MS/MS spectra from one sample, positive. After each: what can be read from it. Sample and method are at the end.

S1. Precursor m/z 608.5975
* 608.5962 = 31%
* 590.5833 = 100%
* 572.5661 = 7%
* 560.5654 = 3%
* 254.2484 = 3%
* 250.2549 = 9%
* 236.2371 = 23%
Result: Best ion formula, uncertain: C39H78NO3+. A better scan would help confirm this. RT 498 s.

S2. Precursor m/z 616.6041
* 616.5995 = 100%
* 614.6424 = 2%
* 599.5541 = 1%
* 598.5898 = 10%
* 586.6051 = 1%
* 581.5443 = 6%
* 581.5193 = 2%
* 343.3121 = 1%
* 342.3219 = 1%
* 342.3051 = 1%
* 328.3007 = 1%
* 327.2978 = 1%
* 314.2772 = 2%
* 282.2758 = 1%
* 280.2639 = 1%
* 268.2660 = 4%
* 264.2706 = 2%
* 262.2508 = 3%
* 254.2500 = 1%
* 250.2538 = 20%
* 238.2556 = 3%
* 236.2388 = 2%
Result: Tentatively the lipid Cer 41:2;O2 (C41H79NO3, [M+H-H2O]+). A better scan would help confirm this. RT 498 s.
Peak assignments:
616.5995 precursor
598.5898 C41H76NO+ loss of H2O
328.3007 C23H38N+
250.2538 C17H32N+

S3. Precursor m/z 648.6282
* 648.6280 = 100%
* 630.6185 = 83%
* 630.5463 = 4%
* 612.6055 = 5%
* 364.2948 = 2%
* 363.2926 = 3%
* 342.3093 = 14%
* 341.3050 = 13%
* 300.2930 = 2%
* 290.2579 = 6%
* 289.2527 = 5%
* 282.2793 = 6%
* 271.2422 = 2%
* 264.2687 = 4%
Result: Tentatively the lipid Cer 42:2;O2 (C42H81NO3, [M+H]+). RT 501 s.
Peak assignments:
648.6280 precursor
630.6185 C42H80NO2+ loss of H2O
612.6055 C42H78NO+ loss of 2 H2O
341.3050 C21H41O3+
289.2527 C20H33O+
282.2793 C18H36NO+
264.2687 C18H34N+

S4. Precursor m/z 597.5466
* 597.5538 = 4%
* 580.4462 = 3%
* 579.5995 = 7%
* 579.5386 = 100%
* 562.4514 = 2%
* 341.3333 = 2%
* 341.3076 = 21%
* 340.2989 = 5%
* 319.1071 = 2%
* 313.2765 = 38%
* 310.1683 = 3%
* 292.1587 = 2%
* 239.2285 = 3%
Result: The ion is C37H73O5+. Another ion of the same compound would help confirm this. RT 505 s.

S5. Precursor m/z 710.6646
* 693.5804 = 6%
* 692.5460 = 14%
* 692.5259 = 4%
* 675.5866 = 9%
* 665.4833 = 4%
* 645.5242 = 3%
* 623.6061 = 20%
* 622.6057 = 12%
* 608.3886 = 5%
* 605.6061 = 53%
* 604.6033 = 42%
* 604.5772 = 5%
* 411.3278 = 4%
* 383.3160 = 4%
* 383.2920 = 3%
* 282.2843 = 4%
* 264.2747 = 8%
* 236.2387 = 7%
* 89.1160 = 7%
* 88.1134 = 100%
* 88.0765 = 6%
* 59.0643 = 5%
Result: Best ion formula, uncertain: C44H88NO5+. A better scan would help confirm this. RT 509 s.

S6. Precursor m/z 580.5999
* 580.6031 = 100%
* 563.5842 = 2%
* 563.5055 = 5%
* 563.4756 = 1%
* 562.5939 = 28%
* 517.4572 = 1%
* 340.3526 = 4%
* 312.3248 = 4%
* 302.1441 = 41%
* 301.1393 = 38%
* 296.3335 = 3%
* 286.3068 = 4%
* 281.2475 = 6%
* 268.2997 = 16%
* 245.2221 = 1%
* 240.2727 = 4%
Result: Likely formula C38H77NO2 ([M+H]+, ion C38H78NO2+). RT 510 s.

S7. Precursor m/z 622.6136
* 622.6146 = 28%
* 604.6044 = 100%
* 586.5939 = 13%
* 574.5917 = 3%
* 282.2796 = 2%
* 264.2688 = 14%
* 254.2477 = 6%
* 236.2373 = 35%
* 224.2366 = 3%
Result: Tentatively the lipid Cer 40:1;O2 (C40H79NO3, [M+H]+). RT 510 s.
Peak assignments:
622.6146 precursor
604.6044 C40H78NO2+ loss of H2O
586.5939 C40H76NO+ loss of 2 H2O
264.2688 C18H34N+
254.2477 C16H32NO+
236.2373 C16H30N+

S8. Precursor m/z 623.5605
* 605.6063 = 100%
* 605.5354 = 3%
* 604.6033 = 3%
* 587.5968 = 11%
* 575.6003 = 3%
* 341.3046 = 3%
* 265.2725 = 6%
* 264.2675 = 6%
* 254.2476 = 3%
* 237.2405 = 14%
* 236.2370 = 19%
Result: The ion is C39H75O5+. Some main peaks are unassigned, so the spectrum may be mixed. RT 510 s.

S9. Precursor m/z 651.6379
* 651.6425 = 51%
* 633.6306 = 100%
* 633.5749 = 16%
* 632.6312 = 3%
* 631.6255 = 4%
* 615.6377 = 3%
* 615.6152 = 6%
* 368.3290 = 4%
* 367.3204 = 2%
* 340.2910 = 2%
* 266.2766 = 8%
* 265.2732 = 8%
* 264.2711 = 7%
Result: Formula candidates: C41H83N2O3+ 0.83. Top candidate: [M+H]+ of C41H82N2O3. Assuming C41H83N2O3+: fragment formulas: 633.6306 C41H81N2O2+, 615.6152 C41H79N2O+. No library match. RT 511 s.

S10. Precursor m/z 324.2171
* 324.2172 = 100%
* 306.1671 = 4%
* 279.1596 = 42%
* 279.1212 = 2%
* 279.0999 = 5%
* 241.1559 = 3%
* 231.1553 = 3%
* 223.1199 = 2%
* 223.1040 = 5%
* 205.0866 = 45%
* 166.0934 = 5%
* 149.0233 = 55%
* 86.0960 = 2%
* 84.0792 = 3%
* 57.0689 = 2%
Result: Best ion formula, uncertain: C18H30NO4+. A better scan would help confirm this. RT 513 s.
Peak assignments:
324.2172 precursor
279.1596 C16H23O4+ loss of C2H7N
149.0233 C8H5O3+

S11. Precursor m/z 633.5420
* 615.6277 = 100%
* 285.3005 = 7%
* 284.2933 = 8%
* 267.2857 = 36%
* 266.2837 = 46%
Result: The ion is C38H74NaO5+. Another ion of the same compound would help confirm this. RT 513 s.

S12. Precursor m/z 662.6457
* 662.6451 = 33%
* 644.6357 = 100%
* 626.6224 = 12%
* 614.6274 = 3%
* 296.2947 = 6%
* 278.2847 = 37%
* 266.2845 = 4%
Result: Tentatively the lipid Cer 43:2;O2 (C43H83NO3, [M+H]+). RT 516 s.
Peak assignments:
662.6451 precursor
644.6357 C43H82NO2+ loss of H2O
626.6224 C43H80NO+ loss of 2 H2O
296.2947 C19H38NO+
278.2847 C19H36N+

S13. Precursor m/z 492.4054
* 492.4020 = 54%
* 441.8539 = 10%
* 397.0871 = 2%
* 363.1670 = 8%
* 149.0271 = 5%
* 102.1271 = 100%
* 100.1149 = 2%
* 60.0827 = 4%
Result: Best ion formula, uncertain: C30H54NO4+. A better scan would help confirm this. RT 518 s.
Peak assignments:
492.4020 precursor
102.1271 C6H16N+

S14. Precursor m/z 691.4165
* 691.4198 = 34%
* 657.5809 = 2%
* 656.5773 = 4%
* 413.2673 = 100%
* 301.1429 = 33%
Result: Likely formula C40H60O8 ([M+Na]+, ion C40H60NaO8+). RT 519 s.
Peak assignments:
691.4198 precursor
301.1429 C18H21O4+

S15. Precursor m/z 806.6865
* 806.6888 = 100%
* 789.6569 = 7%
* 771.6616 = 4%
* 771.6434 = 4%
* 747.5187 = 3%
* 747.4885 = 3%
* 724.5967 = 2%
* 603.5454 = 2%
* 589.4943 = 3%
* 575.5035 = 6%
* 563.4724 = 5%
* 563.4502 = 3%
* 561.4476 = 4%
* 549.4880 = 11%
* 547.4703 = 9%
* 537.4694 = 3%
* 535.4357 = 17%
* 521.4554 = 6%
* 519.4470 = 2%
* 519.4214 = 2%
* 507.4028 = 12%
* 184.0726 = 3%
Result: Best ion formula, uncertain: C49H92NO7+. RT 520 s.
Peak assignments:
806.6888 precursor
789.6569 C49H89O7+ loss of NH3
724.5967 C47H80O5+•
575.5035 C37H67O4+
549.4880 C35H65O4+
547.4703 C35H63O4+
535.4357 C33H59O5+
521.4554 C33H61O4+
507.4028 C31H55O5+
184.0726 C9H12O4+•

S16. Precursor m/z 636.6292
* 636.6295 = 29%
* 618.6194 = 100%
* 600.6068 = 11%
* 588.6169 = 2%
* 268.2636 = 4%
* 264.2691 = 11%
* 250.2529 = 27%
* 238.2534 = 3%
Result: Tentatively the lipid Cer 41:1;O2 (C41H81NO3, [M+H]+). RT 524 s.
Peak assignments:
636.6295 precursor
618.6194 C41H80NO2+ loss of H2O
600.6068 C41H78NO+ loss of 2 H2O
264.2691 C18H34N+
250.2529 C17H32N+

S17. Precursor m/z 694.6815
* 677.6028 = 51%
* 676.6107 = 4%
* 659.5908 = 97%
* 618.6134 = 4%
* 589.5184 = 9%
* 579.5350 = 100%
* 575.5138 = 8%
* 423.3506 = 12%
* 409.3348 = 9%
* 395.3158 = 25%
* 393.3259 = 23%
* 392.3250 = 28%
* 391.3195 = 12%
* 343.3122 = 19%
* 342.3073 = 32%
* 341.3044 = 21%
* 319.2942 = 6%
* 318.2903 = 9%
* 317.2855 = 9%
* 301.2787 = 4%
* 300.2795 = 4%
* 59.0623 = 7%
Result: Reads as inorganic or metal-containing ion. A better scan would help confirm this. RT 524 s.

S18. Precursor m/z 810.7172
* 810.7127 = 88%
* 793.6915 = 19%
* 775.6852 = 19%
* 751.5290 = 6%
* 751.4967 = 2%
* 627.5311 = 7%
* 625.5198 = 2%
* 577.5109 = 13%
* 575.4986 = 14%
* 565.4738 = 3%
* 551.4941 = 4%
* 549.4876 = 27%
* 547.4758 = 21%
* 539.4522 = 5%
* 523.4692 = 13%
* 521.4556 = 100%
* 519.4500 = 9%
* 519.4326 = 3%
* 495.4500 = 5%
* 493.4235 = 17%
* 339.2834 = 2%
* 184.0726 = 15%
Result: Best ion formula, uncertain: C49H96NO7+. RT 526 s.
Peak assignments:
810.7127 precursor
793.6915 C49H93O7+ loss of NH3
775.6852 C49H91O6+ loss of H2O + NH3
549.4876 C35H65O4+
523.4692 C33H63O4+
521.4556 C33H61O4+
493.4235 C31H57O4+
184.0726 C9H12O4+•

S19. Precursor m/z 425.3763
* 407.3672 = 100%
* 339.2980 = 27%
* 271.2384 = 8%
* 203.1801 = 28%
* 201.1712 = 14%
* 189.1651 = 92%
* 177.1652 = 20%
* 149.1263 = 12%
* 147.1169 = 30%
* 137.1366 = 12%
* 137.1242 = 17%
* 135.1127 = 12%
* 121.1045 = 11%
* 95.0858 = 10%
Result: Fragments with one fitting formula: 147.1169 C11H15+, 135.1127 C5H15N2O2+, 95.0858 C7H11+. No formula scored well. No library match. RT 529 s.

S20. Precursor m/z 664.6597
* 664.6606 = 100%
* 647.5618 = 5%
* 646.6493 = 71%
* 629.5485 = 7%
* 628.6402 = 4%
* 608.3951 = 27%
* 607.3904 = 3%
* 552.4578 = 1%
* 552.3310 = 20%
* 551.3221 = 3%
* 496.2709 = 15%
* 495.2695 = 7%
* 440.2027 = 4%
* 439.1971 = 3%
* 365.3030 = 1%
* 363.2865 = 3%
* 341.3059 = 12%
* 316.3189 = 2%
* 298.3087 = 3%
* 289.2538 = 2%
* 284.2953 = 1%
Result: Tentatively the lipid Cer 43:1;O2 (C43H85NO3, [M+H]+). RT 529 s.
Peak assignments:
664.6606 precursor
646.6493 C43H84NO2+ loss of H2O
628.6402 C43H82NO+ loss of 2 H2O
341.3059 C21H41O3+
298.3087 C19H40NO+

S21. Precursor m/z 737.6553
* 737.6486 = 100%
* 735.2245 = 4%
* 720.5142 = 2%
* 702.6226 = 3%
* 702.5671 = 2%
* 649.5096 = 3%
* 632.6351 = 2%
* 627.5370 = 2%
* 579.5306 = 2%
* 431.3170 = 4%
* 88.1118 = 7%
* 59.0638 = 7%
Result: Best ion formula, uncertain: C48H85N2O3+. Another ion of the same compound would help confirm this. RT 529 s.

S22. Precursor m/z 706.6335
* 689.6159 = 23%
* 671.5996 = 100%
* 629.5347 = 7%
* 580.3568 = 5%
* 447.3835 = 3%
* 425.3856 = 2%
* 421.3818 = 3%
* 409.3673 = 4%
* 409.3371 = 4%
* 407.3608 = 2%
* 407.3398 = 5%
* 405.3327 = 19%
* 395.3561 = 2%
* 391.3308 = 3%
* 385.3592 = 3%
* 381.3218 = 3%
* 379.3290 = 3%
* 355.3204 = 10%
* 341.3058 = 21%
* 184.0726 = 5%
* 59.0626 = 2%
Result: Likely formula C44H80O5 ([M+NH4]+, ion C44H84NO5+). A better scan would help confirm this. RT 531 s.
Peak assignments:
671.5996 C44H79O4+ loss of H2O + NH3
355.3204 C22H43O3+
341.3058 C21H41O3+

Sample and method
Method: positive mode QTOF
Run type: pooled QC
Dataset: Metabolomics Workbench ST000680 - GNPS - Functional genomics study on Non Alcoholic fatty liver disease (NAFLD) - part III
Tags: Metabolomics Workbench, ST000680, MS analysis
